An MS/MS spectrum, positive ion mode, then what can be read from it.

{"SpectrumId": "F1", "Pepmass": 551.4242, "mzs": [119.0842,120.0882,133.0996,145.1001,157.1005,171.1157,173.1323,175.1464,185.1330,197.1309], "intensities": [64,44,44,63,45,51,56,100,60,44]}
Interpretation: Tentatively Lutein, CC(C=CC=C(C)C=CC1=C(C)CC(O)CC1(C)C)=CC=CC=C(C)C=CC=C(C)C=CC1C(C)=CC(O)CC1(C)C (C40H56O2, [M+H-H2O]+). Eluted at 805 s.

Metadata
Organisms in the study include: Homo sapiens, Rattus norvegicus
Acquired on: maXis
Preparation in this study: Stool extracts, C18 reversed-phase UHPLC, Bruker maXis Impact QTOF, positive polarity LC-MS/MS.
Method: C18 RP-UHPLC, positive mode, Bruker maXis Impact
Material: stool
Title: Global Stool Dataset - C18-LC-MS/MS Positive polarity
